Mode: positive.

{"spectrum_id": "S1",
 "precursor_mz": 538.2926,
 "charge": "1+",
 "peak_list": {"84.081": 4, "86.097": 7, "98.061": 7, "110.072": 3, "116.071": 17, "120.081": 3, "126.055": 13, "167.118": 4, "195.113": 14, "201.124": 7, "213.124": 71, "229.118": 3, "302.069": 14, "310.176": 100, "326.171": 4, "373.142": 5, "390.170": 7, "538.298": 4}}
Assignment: Low-mass fragments fit 126.055 C6H8NO2+, 116.071 C5H10NO2+, 98.061 C5H8NO+, 86.097 C5H12N+. Observed at 193 s.

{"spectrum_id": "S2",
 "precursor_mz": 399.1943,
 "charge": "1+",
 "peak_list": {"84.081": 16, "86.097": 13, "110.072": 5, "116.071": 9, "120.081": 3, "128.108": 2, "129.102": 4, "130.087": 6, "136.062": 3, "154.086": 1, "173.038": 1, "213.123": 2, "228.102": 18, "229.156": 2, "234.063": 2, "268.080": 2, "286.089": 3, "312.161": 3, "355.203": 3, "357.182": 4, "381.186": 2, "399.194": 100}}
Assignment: Low-mass fragments fit 130.087 C6H12NO2+, 129.102 C6H13N2O+, 128.108 C7H14NO+, 120.081 C8H10N+, 116.071 C5H10NO2+, 86.097 C5H12N+, 84.081 C5H10N+. Observed at 199 s.

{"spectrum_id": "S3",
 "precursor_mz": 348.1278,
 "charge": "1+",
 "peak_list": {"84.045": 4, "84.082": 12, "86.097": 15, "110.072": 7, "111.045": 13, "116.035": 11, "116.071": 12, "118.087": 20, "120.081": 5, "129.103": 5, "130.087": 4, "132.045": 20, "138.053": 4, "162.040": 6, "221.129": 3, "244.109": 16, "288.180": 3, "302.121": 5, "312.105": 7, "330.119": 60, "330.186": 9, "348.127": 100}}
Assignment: Ranked ion formulas (unconfirmed): C14H22NO9+ (score 0.81, explains 71%). The first would be C14H21NO9 as [M+H]+. Assuming C14H22NO9+: peaks explained: 330.119 C14H20NO8+, 162.040 C5H8NO5+, 132.045 C8H6NO+, 130.087 C6H12NO2+, 120.081 C8H10N+, 118.087 C5H12NO2+, 116.071 C5H10NO2+, 116.035 C4H6NO3+, 111.045 C6H7O2+, 86.097 C5H12N+, 84.082 C5H10N+, 84.045 C4H6NO+. Observed at 191 s.

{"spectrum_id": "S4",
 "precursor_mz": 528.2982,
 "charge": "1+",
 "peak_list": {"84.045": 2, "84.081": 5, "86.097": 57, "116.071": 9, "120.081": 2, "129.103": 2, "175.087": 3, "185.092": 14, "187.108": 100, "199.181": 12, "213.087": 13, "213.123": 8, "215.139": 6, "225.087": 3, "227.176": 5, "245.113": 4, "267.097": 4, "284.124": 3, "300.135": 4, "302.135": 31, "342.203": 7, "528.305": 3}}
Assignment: Low-mass fragments fit 116.071 C5H10NO2+, 86.097 C5H12N+, 84.081 C5H10N+. Observed at 201 s.

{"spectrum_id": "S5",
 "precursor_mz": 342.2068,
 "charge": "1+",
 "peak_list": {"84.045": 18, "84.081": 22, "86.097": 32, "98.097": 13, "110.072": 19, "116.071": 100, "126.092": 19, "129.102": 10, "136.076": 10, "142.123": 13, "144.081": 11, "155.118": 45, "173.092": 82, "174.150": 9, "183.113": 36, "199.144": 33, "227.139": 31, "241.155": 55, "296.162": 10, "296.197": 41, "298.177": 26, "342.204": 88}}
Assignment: Low-mass fragments fit 174.150 C9H20NO2+, 144.081 C10H10N+, 142.123 C8H16NO+, 126.092 C7H12NO+, 116.071 C5H10NO2+, 98.097 C6H12N+, 86.097 C5H12N+, 84.081 C5H10N+, 84.045 C4H6NO+. Observed at 175 s.

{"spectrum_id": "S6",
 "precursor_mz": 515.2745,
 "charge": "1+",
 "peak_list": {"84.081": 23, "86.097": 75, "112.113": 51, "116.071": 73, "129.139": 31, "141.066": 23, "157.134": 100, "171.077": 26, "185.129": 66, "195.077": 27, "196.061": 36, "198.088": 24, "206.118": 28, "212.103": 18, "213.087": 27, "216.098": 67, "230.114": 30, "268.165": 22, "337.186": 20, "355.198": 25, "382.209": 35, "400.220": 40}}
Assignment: Low-mass fragments fit 171.077 C7H11N2O3+, 141.066 C6H9N2O2+, 129.139 C7H17N2+, 116.071 C5H10NO2+, 112.113 C7H14N+, 86.097 C5H12N+, 84.081 C5H10N+. Observed at 191 s.

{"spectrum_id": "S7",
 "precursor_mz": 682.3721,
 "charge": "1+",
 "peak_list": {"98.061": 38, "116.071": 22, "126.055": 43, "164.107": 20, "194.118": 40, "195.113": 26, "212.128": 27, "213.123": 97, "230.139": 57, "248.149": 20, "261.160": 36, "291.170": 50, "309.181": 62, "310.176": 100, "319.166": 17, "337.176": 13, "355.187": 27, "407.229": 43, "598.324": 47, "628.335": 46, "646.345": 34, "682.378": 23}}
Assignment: Low-mass fragments fit 126.055 C6H8NO2+, 116.071 C5H10NO2+, 98.061 C5H8NO+. Observed at 198 s.

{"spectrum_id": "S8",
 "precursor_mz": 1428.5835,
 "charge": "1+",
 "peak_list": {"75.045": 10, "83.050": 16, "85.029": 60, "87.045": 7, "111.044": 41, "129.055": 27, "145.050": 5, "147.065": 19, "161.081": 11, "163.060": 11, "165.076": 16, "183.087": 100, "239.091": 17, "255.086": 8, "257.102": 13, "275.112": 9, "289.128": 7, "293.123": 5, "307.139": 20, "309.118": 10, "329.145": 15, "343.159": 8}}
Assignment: Low-mass fragments fit 129.055 C6H9O3+, 111.044 C6H7O2+, 87.045 C4H7O2+, 85.029 C4H5O2+, 83.050 C5H7O+, 75.045 C3H7O2+. Observed at 171 s.

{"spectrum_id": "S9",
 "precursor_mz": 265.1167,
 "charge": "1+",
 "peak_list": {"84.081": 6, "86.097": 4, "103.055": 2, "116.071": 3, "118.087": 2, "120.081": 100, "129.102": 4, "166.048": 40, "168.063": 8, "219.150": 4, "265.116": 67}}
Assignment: Low-mass fragments fit 120.081 C8H10N+, 84.081 C5H10N+. Observed at 155 s.

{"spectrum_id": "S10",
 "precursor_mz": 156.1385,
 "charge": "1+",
 "peak_list": {"79.055": [8, "C6H7+ (C3H11NO lost)"], "82.066": [3, "C5H8N+ (C4H10O lost)"], "86.061": [5, "C4H8NO+ (C5H10 lost)"], "86.097": [3, "C5H12N+ (C4H6O lost)"], "93.071": [16, "C7H9+ (C2H9NO lost)"], "95.086": [16, "C7H11+ (C2H7NO lost)"], "96.045": 10, "97.065": [3, "C6H9O+ (C3H9N lost)"], "97.102": [3, "C7H13+ (C2H5NO lost)"], "100.076": [3, "C5H10NO+ (C4H8 lost)"], "110.060": 7, "110.072": 24, "112.112": [6, "C7H14N+ (C2H4O lost)"], "114.056": 6, "114.967": 3, "121.102": [4, "C9H13+ (H2O + NH3 lost)"], "128.071": 6, "128.108": [4, "C7H14NO+ (C2H4 lost)"], "128.144": [9, "C8H18N+ (CO lost)"], "138.128": [7, "C9H16N+ (H2O lost)"], "145.037": 3, "156.139": [100, "C9H18NO+ precursor"]}}
Assignment: Composition C9H18NO+; not identified further. Possibly formed in the source. Observed at 176 s.

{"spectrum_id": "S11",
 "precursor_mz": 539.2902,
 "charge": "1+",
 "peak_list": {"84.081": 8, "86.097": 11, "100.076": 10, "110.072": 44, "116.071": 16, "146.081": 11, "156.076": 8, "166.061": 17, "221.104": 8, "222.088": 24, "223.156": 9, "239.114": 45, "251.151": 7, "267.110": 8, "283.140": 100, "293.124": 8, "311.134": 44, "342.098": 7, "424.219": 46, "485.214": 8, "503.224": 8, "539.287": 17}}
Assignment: Low-mass fragments fit 156.076 C6H10N3O2+, 146.081 C6H12NO3+, 116.071 C5H10NO2+, 100.076 C5H10NO+, 86.097 C5H12N+, 84.081 C5H10N+. Observed at 183 s.

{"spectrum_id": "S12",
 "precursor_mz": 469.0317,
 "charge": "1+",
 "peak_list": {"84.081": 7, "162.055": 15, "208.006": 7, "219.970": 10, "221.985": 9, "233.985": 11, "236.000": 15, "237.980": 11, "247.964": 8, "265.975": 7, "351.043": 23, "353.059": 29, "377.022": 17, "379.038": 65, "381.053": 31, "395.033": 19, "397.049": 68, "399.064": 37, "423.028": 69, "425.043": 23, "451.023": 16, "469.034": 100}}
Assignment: Precursor loses H2O to 451.023, CO2 to 425.043, CH2O2 to 423.028, C2H2O3 to 395.033. Low-mass fragments fit 84.081 C5H10N+. Ranked ion formulas (unconfirmed): C18H11F2N2O11+ (score 0.18, explains 93%). Observed at 172 s.

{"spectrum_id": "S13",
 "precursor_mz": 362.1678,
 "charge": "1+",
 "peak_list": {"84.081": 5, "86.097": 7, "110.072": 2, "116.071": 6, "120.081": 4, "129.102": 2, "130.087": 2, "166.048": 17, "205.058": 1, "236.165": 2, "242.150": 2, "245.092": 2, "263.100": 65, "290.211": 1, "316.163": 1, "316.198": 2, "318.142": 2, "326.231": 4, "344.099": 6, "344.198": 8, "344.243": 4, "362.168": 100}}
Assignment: Low-mass fragments fit 120.081 C8H10N+, 116.071 C5H10NO2+, 86.097 C5H12N+, 84.081 C5H10N+. Observed at 196 s.

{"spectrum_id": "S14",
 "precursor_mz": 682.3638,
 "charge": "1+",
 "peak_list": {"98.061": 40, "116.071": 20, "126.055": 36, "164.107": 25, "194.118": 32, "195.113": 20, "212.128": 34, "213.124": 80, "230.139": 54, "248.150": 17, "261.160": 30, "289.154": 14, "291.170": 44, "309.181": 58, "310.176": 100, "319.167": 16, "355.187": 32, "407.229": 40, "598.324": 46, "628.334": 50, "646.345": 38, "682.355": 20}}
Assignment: Precursor loses 2 H2O to 646.345, 3 H2O to 628.334. Low-mass fragments fit 126.055 C6H8NO2+, 116.071 C5H10NO2+, 98.061 C5H8NO+. Observed at 201 s.

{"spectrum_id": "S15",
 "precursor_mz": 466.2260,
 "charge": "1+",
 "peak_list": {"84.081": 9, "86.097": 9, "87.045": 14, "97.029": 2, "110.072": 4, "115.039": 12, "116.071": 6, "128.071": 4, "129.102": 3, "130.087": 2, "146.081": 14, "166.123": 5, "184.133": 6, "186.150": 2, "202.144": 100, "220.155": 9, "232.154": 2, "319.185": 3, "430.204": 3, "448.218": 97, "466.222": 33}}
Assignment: Ranked ion formulas (unconfirmed): C24H36NO6S+ (score 0.66, explains 91%). The first would be C24H35NO6S as [M+H]+. Assuming C24H36NO6S+: main product ions: 448.218 C24H34NO5S+, 220.155 C10H22NO4+, 202.144 C10H20NO3+, 184.133 C10H18NO2+, 166.123 C10H16NO+, 146.081 C6H12NO3+, 116.071 C5H10NO2+, 115.039 C5H7O3+, 87.045 C4H7O2+, 86.097 C5H12N+, 84.081 C5H10N+. Observed at 194 s.

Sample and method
Sample origin: Mus musculus
MS platform: Q Exactive
Preparation in this study: Extraction with Phree phospholipid removal kit; LC-MS/MS on Q Exactive.
Study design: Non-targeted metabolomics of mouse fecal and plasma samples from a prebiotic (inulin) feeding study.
Treatment: inulin prebiotic
Material: feces
Extract: Phree phospholipid removal kit
Title: Plasma and Fecal Samples
MassIVE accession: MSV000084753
